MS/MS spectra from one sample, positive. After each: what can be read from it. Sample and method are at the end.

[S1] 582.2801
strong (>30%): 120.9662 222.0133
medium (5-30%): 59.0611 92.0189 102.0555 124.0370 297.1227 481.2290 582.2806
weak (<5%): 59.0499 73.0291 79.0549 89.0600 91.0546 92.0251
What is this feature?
C27H46NNaO9P+; most likely C27H46NO9P as [M+Na]+. No structure assigned. RT = 169 s.
Peak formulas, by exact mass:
- 102.0555 C4H8NO2+
- 124.0370 C4H7NNaO2+
- 222.0133 C4H10NNaO6P+
- 297.1227 C13H23NaO4P+
- 582.2806 C27H46NNaO9P+ (precursor)
Ranked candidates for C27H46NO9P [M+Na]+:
- CCCCCC=CCC=CCC=CCC=CCCCC(=O)OC(CO)COP(=O)(O)OCC(N)C(=O)OC (in silico): 0.04
- CCCCCC=CCC=CCC=CCC=CCCCC(=O)OC(CO)COP(=O)(O)OCCNCC(=O)O (in silico): 0.03
- CCCCCC=CCC=CCC=CCC=CCCCC(=O)OCC(O)COP(=O)(O)OCCNCC(=O)O (in silico): 0.03
- not listed: 0.90

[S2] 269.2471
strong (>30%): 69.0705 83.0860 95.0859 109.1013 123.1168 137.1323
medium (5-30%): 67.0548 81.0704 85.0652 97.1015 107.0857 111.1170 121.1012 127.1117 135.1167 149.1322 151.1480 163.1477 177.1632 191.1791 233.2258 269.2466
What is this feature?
C17H33O2+; most likely C17H32O2 as [M+H]+. No structure assigned. RT = 170 s.
Peak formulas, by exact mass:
- 67.0548 C5H7+
- 69.0705 C5H9+
- 81.0704 C6H9+
- 83.0860 C6H11+
- 85.0652 C5H9O+
- 95.0859 C7H11+
- 97.1015 C7H13+
- 107.0857 C8H11+
- 109.1013 C8H13+
- 111.1170 C8H15+
- 121.1012 C9H13+
- 123.1168 C9H15+
- 127.1117 C8H15O+
- 135.1167 C10H15+
- 137.1323 C10H17+
- 151.1480 C11H19+
- 191.1791 C14H23+
- 269.2466 C17H33O2+ (precursor)
Ranked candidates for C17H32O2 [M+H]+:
- CC(O)CC1C(C)(O)CCC2C(C)(C)CCCC21C: 0.16
- not listed: 0.84

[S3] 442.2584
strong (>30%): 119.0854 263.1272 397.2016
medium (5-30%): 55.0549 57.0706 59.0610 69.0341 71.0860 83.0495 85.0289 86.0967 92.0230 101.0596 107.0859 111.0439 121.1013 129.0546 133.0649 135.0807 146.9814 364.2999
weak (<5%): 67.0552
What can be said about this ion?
Precursor loses C2H7N to 397.2016. Small ions: 135.0807 C9H11O+, 129.0546 C6H9O3+, 121.1013 C9H13+, 119.0854 C9H11+, 111.0439 C6H7O2+, 107.0859 C8H11+, 101.0596 C5H9O2+, 86.0967 C5H12N+, 85.0289 C4H5O2+, 83.0495 C5H7O+, 71.0860 C5H11+, 69.0341 C4H5O+, 59.0610 C2H7N2+. RT = 170 s

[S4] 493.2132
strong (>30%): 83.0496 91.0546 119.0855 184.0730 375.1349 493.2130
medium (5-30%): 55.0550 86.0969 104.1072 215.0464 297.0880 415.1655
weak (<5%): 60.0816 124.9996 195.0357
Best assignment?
Small ions: 119.0855 C9H11+, 104.1072 C5H14NO+, 91.0546 C7H7+, 86.0969 C5H12N+, 83.0496 C5H7O+. Possible markers: 104.1072 (choline), 91.0546 (benzyl or tropylium). RT = 170 s

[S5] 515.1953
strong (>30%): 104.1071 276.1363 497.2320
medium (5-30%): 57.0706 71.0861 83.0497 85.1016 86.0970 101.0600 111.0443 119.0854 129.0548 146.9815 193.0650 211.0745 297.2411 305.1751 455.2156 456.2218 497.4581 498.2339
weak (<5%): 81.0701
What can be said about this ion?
Small ions: 129.0548 C6H9O3+, 119.0854 C9H11+, 111.0443 C6H7O2+, 104.1071 C5H14NO+, 101.0600 C5H9O2+, 86.0970 C5H12N+, 85.1016 C6H13+, 83.0497 C5H7O+, 71.0861 C5H11+. Possible markers: 104.1071 (choline). RT = 170 s

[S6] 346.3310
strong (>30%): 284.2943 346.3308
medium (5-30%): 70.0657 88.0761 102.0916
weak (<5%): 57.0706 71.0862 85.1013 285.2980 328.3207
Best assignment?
Ion formula C20H44NO3+; adduct and structure open. RT = 171 s

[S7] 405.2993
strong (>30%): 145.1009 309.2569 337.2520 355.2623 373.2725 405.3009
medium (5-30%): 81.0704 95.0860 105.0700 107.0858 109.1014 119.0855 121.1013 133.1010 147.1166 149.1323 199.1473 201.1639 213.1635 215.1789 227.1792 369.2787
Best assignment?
Ion formula C25H41O4+; adduct and structure open. RT = 172 s

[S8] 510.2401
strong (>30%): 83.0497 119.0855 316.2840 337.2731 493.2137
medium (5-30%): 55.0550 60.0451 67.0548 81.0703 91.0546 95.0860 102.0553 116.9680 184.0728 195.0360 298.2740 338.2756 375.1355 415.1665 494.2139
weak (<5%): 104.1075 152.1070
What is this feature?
Small ions: 119.0855 C9H11+, 102.0553 C4H8NO2+, 95.0860 C7H11+, 91.0546 C7H7+, 83.0497 C5H7O+, 81.0703 C6H9+, 67.0548 C5H7+. RT = 172 s

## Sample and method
Organism or sample type: Homo sapiens
Instrument: Q-Exactive MS
Study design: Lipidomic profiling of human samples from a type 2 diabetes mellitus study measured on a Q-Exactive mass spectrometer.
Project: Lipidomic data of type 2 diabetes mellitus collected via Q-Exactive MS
